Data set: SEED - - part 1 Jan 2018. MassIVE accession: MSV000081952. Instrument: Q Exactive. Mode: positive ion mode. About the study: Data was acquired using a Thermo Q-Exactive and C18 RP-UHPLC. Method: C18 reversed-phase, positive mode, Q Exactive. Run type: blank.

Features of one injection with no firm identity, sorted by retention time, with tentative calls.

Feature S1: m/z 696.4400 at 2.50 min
High [20-100%]: [89.060 [C4H9O2+ (piece *CCOCCO)]; 133.086 [C6H13O3+ (piece *CCOCCOCCO)]; 87.044 [C4H7O2+]]
Mid [5-20%]: [73.029 [C3H5O2+]; 177.112 [C8H17O4+ (piece *CCOCCOCCOCCO)]; 131.070 [C6H11O3+]]
Low [0-5%]: [73.065 [C4H9O+]]
Interpretation: Likely HO-PEG15-OH, OCCOCCOCCOCCOCCOCCOCCOCCOCCOCCOCCOCCOCCOCCOCCO (C30H62O16, [M+NH4]+). Likely class: Organooxygen compounds. Estimated probability 0.87.
Ranked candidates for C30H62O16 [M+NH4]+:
  HO-PEG15-OH, OCCOCCOCCOCCOCCOCCOCCOCCOCCOCCOCCOCCOCCOCCOCCO, p=87%
  something else, p=13%

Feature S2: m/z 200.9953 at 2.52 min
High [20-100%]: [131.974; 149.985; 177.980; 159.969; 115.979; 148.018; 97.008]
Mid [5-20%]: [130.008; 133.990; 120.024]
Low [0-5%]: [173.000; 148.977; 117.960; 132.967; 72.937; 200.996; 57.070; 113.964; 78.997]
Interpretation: Likely inorganic or metal-containing ion. Estimated probability 0.80.

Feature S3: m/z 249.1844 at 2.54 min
High [20-100%]: [249.185 [precursor]; 193.122 [C12H17O2+ (C4H8 lost)]]
Mid [5-20%]: [57.070 [C4H9+ (C12H16O2 lost)]; 226.923; 124.087; 125.090; 137.059 [C8H9O2+ (C8H16 lost)]; 224.928]
Low [0-5%]: [84.960; 143.997; 81.070 [C6H9+ (C10H16O2 lost)]; 59.050 [C3H7O+ (C13H18O lost)]; 115.075 [C6H11O2+ (C10H14 lost)]; 109.101 [C8H13+ (C8H12O2 lost)]; 155.987; 152.808; 185.049; 101.991]
Interpretation: Tentatively 3',5'-Bis(tert-butyl)-4'-hydroxyacetophenone, CC(=O)c1cc(C(C)(C)C)c(O)c(C(C)(C)C)c1 (C16H24O2, [M+H]+). Estimated probability 0.58.
Ranked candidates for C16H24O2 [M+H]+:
  3',5'-Bis(tert-butyl)-4'-hydroxyacetophenone, CC(=O)c1cc(C(C)(C)C)c(O)c(C(C)(C)C)c1, p=58%
  something else, p=42%

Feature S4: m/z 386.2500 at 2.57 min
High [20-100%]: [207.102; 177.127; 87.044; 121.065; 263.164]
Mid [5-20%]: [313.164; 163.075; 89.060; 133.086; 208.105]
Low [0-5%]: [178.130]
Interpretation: No annotation.

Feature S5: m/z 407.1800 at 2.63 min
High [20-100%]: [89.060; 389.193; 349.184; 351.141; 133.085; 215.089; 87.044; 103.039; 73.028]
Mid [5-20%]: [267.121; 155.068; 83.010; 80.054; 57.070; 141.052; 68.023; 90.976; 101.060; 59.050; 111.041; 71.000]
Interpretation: Unknown.

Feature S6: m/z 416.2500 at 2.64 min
High [20-100%]: [89.060 [C4H9O2+]; 73.029 [C3H5O2+]; 133.086 [C6H13O3+]]
Mid [5-20%]: [371.228 [C16H35O9+ (CH3NO lost)]; 177.112 [C8H17O4+]; 87.044 [C4H7O2+]; 399.222 [C17H35O10+ (NH3 lost)]]
Low [0-5%]: [205.107 [C9H17O5+]; 131.070; 283.174; 117.091]
Interpretation: Ion C17H38NO10+, likely [M+NH4]+ of C17H34O10; structure open. Likely class: Carboxylic acids and derivatives. Estimated probability 0.89.
Ranked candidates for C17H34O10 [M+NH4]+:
  O=COCCOCCOCCOCCOCCOCCOCCOCCO (in silico), p=21%
  something else, p=79%

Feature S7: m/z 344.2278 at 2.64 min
High [20-100%]: [89.060 [C4H9O2+]; 133.086 [C6H13O3+]; 327.201 [C14H31O8+ (NH3 lost)]]
Mid [5-20%]: [177.112 [C8H17O4+ (C6H17NO4 lost)]; 87.044 [C4H7O2+]]
Low [0-5%]: [240.232]
Interpretation: Tentatively heptaethylene glycol, OCCOCCOCCOCCOCCOCCOCCO (C14H30O8, [M+NH4]+). Likely class: Organooxygen compounds. Estimated probability 0.53.
Ranked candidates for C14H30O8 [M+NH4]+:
  heptaethylene glycol, OCCOCCOCCOCCOCCOCCOCCO, p=53%
  something else, p=47%

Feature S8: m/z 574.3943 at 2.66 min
High [20-100%]: [89.060 [C4H9O2+]; 73.029 [C3H5O2+]; 133.086 [C6H13O3+]; 87.044 [C4H7O2+]; 177.112 [C8H17O4+]]
Mid [5-20%]: [71.086 [C5H11+]; 291.232 [C19H31O2+]; 121.065 [C8H9O+]; 80.055; 403.232 [C20H35O8+ (C10H21NO lost)]; 85.101 [C6H13+]; 57.070 [C4H9+]; 165.091 [C10H13O2+]; 221.139 [C10H21O5+]; 102.067; 73.065 [C4H9O+]; 131.071 [C6H11O3+]; 447.347 [C28H47O4+ (C2H9NO5 lost)]]
Low [0-5%]: [247.206; 124.081]
Interpretation: [M+NH4]+ of C30H52O9; a weak lead is CCCCCCCCCc1ccc(OCCOCCOCCOCCOCCOCCOCCC(=O)O)cc1 or something close to it. Estimated probability 0.52.
Ranked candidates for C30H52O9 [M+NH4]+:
  CCCCCCCCCc1ccc(OCCOCCOCCOCCOCCOCCOCCC(=O)O)cc1, p=28%
  something else, p=72%
